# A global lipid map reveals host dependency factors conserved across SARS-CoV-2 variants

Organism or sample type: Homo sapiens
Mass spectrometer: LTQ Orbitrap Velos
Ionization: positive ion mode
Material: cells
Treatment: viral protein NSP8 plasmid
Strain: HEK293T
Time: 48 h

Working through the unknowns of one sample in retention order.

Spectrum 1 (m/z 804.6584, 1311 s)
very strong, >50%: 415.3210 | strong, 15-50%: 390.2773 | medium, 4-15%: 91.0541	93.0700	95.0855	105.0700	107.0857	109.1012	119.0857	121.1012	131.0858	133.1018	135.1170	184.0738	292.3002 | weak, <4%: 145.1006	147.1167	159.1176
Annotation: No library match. No formula scored well. Fragments with one fitting formula: 135.1170 C10H15+, 121.1012 C9H13+, 119.0857 C9H11+, 95.0855 C7H11+, 93.0700 C7H9+.

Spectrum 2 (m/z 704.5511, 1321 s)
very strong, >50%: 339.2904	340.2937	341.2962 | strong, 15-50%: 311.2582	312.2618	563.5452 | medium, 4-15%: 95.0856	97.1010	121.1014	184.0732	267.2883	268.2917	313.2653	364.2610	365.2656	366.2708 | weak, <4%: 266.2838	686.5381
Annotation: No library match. No formula scored well. Fragments with one fitting formula: 121.1014 C9H13+, 97.1010 C7H13+, 95.0856 C7H11+.

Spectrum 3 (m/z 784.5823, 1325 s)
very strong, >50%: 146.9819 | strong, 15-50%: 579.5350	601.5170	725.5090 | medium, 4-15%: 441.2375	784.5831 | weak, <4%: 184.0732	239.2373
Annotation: Best ion formula, uncertain: C42H84NNaO8P+. Likely class: Glycerophospholipids.
Assigned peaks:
  146.9819 C2H5NaO4P+
  441.2375 C21H39NaO6P+
  601.5170 C37H70NaO4+
  725.5090 C39H75NaO8P+ loss of C3H9N
  784.5831 precursor

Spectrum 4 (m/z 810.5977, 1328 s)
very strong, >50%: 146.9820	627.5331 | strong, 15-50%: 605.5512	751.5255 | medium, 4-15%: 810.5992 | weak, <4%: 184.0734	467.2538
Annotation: Composition C44H86NNaO8P+; not identified further. This scan alone may not settle the call.
Assigned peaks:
  146.9820 C2H5NaO4P+
  605.5512 C39H73O4+
  751.5255 C41H77NaO8P+ loss of C3H9N
  810.5992 precursor

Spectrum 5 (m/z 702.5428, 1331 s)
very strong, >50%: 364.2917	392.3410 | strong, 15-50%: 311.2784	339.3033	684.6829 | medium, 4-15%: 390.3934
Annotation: Composition C39H77NO7P+; not identified further. This scan alone may not settle the call.

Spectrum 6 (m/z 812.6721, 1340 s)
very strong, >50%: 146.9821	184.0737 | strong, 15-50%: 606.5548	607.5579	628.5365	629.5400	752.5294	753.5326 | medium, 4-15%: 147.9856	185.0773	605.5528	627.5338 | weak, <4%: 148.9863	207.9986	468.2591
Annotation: Best ion formula, uncertain: C47H92N2O6P+. The selected precursor is its M+1 isotope peak.

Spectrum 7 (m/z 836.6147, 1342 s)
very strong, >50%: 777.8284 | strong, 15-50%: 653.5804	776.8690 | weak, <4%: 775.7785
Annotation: Best ion formula, uncertain: C46H88NNaO8P+. This scan alone may not settle the call. Much of the strong signal is not assigned to this ion.

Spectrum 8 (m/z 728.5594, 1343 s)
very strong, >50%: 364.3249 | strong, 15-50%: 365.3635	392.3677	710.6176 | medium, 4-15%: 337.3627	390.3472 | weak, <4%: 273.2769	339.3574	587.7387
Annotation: Best ion formula, uncertain: C41H79NO7P+. This scan alone may not settle the call.

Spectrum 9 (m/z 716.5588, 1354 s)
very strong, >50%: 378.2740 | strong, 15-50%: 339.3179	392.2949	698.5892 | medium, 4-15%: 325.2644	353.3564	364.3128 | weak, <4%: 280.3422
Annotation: Best ion formula, uncertain: C40H79NO7P+. This scan alone may not settle the call.

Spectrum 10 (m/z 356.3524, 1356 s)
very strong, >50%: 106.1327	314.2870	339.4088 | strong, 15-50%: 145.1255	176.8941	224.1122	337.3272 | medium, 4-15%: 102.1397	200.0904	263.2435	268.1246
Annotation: Best ion formula, uncertain: C22H46NO2+. Much of the strong signal is not assigned to this ion.

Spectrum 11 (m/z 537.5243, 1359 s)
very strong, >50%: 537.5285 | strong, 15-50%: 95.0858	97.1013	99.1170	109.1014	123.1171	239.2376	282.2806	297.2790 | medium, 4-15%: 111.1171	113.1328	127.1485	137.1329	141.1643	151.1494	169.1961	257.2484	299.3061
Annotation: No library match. Ranked ion formulas (unconfirmed): C35H69O3+ 0.78. The first would be C35H68O3 as [M+H]+. Under C35H69O3+: assigned ions: 297.2790 C19H37O2+, 257.2484 C16H33O2+, 239.2376 C16H31O+, 169.1961 C12H25+, 141.1643 C10H21+, 137.1329 C10H17+, 127.1485 C9H19+, 123.1171 C9H15+, 113.1328 C8H17+, 111.1171 C8H15+, 109.1014 C8H13+, 99.1170 C7H15+, 97.1013 C7H13+, 95.0858 C7H11+.

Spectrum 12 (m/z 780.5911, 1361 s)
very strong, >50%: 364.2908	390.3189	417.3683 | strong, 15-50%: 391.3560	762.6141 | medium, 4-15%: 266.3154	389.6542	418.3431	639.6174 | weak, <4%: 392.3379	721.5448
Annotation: Best ion formula, uncertain: C45H83NO7P+. This scan alone may not settle the call.

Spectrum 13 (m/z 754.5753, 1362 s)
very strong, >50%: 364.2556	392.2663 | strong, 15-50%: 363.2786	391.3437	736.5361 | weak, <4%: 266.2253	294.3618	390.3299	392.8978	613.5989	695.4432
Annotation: Best ion formula, uncertain: C43H81NO7P+.

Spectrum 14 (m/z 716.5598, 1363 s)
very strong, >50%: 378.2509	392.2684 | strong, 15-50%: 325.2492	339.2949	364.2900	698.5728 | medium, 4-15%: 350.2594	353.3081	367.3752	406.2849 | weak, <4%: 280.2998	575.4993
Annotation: Best ion formula, uncertain: C40H79NO7P+.

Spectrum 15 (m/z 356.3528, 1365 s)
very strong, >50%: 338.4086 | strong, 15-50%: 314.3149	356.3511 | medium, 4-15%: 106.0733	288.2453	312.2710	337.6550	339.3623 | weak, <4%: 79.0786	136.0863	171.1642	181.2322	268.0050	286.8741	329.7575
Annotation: Best ion formula, uncertain: C22H46NO2+. Much of the strong signal is not assigned to this ion.
